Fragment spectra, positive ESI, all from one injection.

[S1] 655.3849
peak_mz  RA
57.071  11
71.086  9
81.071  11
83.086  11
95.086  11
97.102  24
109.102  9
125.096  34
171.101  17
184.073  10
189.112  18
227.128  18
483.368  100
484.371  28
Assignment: Best ion formula, uncertain: C31H60O12P+. Retention 601 s.
Fragment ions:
- 57.071 = C4H9+
- 71.086 = C5H11+
- 81.071 = C6H9+
- 83.086 = C6H11+
- 95.086 = C7H11+
- 97.102 = C7H13+
- 109.102 = C8H13+
- 125.096 = C8H13O+
- 171.101 = C9H15O3+
- 189.112 = C9H17O4+
- 227.128 = C12H19O4+
- 483.368 = C28H51O6+

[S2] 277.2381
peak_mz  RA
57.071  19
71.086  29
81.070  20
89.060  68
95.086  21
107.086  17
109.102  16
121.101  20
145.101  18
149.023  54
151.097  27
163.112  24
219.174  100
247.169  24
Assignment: Ion formula C15H33O4+; adduct and structure open. This ion alone may not settle the call. Confidence 0.95. Retention 602 s.
Fragment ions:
- 57.071 = C4H9+
- 71.086 = C5H11+
- 81.070 = C6H9+
- 95.086 = C7H11+
- 107.086 = C8H11+
- 109.102 = C8H13+
- 121.101 = C9H13+
- 151.097 = C6H15O4+

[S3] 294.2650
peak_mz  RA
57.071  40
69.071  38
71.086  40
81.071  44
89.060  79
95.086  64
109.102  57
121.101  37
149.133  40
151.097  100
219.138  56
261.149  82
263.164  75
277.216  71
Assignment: Ion C15H36NO4+, likely [M+NH4]+ of C15H32O4; structure open. Confidence 0.88. Retention 602 s.
Fragment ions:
- 57.071 = C4H9+
- 69.071 = C5H9+
- 71.086 = C5H11+
- 81.071 = C6H9+
- 95.086 = C7H11+
- 109.102 = C8H13+
- 121.101 = C9H13+
- 149.133 = C11H17+
- 151.097 = C6H15O4+
Candidates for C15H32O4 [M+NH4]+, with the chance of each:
- 2-[2-(2-nonoxyethoxy)ethoxy]ethanol, CCCCCCCCCOCCOCCOCCO, p=0.44
- 2-[2-[2-(6-methyloctoxy)ethoxy]ethoxy]ethanol, CCC(C)CCCCCOCCOCCOCCO, p=0.03
- other, p=0.53

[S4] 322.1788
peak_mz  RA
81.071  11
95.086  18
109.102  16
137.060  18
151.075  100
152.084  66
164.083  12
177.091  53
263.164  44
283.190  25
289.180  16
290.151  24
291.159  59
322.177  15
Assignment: Precursor loses CH4O to 290.151. Fragments with one fitting formula: 109.102 C8H13+, 95.086 C7H11+, 81.071 C6H9+. Retention 604 s.

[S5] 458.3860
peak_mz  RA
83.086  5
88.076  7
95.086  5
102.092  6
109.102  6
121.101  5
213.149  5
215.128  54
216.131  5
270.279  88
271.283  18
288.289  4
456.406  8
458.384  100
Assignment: Best ion formula, uncertain: C26H52NO5+. Confidence 0.76. Retention 605 s.
Fragment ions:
- 83.086 = C6H11+
- 95.086 = C7H11+
- 109.102 = C8H13+
- 121.101 = C9H13+
- 213.149 = C12H21O3+
- 215.128 = C11H19O4+
- 270.279 = C17H36NO+
- 288.289 = C17H38NO2+
- 458.384 = C26H52NO5+ (precursor)

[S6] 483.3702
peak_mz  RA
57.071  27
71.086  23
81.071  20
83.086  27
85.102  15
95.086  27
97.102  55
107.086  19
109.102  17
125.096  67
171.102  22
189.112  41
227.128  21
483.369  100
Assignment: Formula candidates: C28H51O6+ (score 0.88, explains 100%). Top candidate: [M+H]+ of C28H50O6. If C28H51O6+: fragments: 227.128 C12H19O4+, 189.112 C9H17O4+, 171.102 C9H15O3+, 125.096 C8H13O+, 109.102 C8H13+, 107.086 C8H11+, 97.102 C7H13+, 95.086 C7H11+, 85.102 C6H13+, 83.086 C6H11+, 81.071 C6H9+, 71.086 C5H11+, 57.071 C4H9+. Retention 606 s.

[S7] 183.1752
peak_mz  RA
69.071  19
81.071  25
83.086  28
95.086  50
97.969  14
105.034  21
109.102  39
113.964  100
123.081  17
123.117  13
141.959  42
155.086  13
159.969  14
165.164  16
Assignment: Ion C12H23O+, likely [M+H]+ of C12H22O; structure open. Retention 608 s.

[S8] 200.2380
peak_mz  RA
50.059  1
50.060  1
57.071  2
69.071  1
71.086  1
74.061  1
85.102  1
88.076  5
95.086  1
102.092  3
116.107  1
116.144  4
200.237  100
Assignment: Ion formula C13H30N+; adduct and structure open. Retention 609 s.

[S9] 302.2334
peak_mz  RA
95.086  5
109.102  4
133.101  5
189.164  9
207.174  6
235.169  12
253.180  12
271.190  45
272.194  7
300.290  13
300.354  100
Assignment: Ion C16H32NO4+, likely [M+NH4]+ of C16H28O4; structure open. Much of the strong signal is not assigned to this ion. Retention 609 s.

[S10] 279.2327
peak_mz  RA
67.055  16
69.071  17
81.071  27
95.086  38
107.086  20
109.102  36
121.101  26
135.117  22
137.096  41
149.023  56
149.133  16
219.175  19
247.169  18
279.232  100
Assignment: Ion formula C18H31O2+; adduct and structure open. Confidence 1.00. Retention 610 s.
Fragment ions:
- 67.055 = C5H7+
- 69.071 = C5H9+
- 81.071 = C6H9+
- 95.086 = C7H11+
- 107.086 = C8H11+
- 109.102 = C8H13+
- 121.101 = C9H13+
- 135.117 = C10H15+
- 137.096 = C9H13O+
- 149.133 = C11H17+
- 219.175 = C15H23O+ loss of C3H8O
- 279.232 = C18H31O2+ (precursor)

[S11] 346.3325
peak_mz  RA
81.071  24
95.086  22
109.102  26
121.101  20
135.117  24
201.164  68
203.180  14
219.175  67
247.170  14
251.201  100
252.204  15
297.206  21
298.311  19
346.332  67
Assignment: Ion formula C20H44NO3+; adduct and structure open. A better scan would help confirm this. Much of the strong signal is not assigned to this ion. Retention 611 s.

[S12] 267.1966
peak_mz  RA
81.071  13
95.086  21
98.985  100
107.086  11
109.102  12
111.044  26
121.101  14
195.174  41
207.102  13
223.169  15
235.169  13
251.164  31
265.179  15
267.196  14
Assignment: Ion C16H27O3+, likely [M+H]+ of C16H26O3; structure open. Confidence 0.84. Retention 611 s.
Fragment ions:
- 81.071 = C6H9+
- 95.086 = C7H11+
- 107.086 = C8H11+
- 109.102 = C8H13+
- 111.044 = C6H7O2+
- 121.101 = C9H13+
- 195.174 = C13H23O+ loss of C3H4O2
- 223.169 = C14H23O2+ loss of C2H4O
- 235.169 = C15H23O2+ loss of CH4O
- 251.164 = C15H23O3+ loss of CH4
- 267.196 = C16H27O3+ (precursor)

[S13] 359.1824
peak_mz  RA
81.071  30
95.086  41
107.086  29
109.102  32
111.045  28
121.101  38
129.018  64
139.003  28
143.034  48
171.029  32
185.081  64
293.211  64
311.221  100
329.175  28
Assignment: Fragments with one fitting formula: 121.101 C9H13+, 111.045 C6H7O2+, 109.102 C8H13+, 107.086 C8H11+, 95.086 C7H11+, 81.071 C6H9+. Retention 613 s.

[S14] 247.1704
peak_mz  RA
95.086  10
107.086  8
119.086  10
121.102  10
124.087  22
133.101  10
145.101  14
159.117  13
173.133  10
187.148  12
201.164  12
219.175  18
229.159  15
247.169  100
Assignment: Ion formula C16H23O2+; adduct and structure open. Confidence 0.99. Retention 614 s.
Fragment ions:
- 95.086 = C7H11+
- 107.086 = C8H11+
- 119.086 = C9H11+
- 121.102 = C9H13+
- 133.101 = C10H13+
- 145.101 = C11H13+
- 159.117 = C12H15+ loss of C4H8O2
- 173.133 = C13H17+ loss of C3H6O2
- 187.148 = C14H19+ loss of C2H4O2
- 201.164 = C15H21+ loss of CH2O2
- 219.175 = C15H23O+ loss of CO
- 229.159 = C16H21O+ loss of H2O
- 247.169 = C16H23O2+ (precursor)

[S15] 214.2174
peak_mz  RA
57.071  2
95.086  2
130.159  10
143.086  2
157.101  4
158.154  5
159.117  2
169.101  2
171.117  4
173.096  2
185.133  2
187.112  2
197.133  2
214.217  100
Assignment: Ion C13H28NO+, likely [M+H]+ of C13H27NO; structure open. Retention 614 s.

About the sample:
Listed for the study as a whole: Synechococcus, environmental samples
MS platform: Q Exactive HF-X
Study design: Interlaboratory comparison of LC-MS analysis of marine dissolved organic matter and algal extracts. Runs are replicate injections of DOM samples and blanks from one lab in positive mode.
Preparation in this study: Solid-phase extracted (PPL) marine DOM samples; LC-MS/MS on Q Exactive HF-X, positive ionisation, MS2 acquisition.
Method: positive mode, MS2, Q Exactive HF-X
Title: DOM Interlab-LCMS 2021 - lab 18
Keywords: DOM, Interlab LCMS
